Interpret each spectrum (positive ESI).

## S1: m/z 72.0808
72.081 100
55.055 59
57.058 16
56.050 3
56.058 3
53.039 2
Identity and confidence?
The ion is C4H10N+. Confidence 1.00. It comes off at 9.3 min.
Fragment ions: 72.081 precursor | 56.050 C3H6N+ (CH4 lost) | 55.055 C4H7+ (NH3 lost)

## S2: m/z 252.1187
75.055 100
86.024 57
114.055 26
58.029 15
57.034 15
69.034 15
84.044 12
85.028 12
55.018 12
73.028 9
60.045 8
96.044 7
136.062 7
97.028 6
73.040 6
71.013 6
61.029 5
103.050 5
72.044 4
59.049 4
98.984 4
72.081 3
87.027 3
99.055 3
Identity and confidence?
Ion formula probably C8H18N3O6+. Confidence 0.57. It comes off at 9.3 min.
Fragment ions: 114.055 C5H8NO2+ (C3H10N2O4 lost) | 103.050 C3H7N2O2+ (C5H11NO4 lost) | 97.028 C5H5O2+ (C3H13N3O4 lost) | 96.044 C5H6NO+ (C3H12N2O5 lost) | 86.024 C3H4NO2+ (C5H14N2O4 lost) | 85.028 C4H5O2+ (C4H13N3O4 lost) | 84.044 C4H6NO+ (C4H12N2O5 lost) | 75.055 C2H7N2O+ (C6H11NO5 lost) | 73.040 C2H5N2O+ (C6H13NO5 lost) | 73.028 C3H5O2+ (C5H13N3O4 lost) | 72.044 C3H6NO+ (C5H12N2O5 lost) | 71.013 C3H3O2+ (C5H15N3O4 lost) | 69.034 C4H5O+ (C4H13N3O5 lost) | 61.029 C2H5O2+ (C6H13N3O4 lost) | 60.045 C2H6NO+ (C6H12N2O5 lost) | 58.029 C2H4NO+ (C6H14N2O5 lost) | 57.034 C3H5O+ (C5H13N3O5 lost) | 55.018 C3H3O+ (C5H15N3O5 lost)

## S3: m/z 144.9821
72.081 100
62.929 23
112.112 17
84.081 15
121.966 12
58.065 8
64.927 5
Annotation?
Unassigned. It comes off at 9.3 min.

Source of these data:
Organism: Escherichia coli
Mass spectrometer: Exactive (Thermo Scientific)
Study design: Untargeted LC-MS metabolomics of Escherichia coli treated with eight antibacterial compounds, with blinded analysis to infer modes of action. An untreated control was followed over 4 h to show metabolome drift over time.
Preparation in this study: Extraction with chloroform:methanol:water (1:3:1) for HILIC (ZIC-pHILIC) or 2:1 chloroform:methanol for lipids (C30 reverse phase); UltiMate 3000 RSLC coupled to Exactive Orbitrap.
Data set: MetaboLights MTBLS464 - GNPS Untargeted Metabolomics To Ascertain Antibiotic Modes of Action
Tags: Escherichia coli
MassIVE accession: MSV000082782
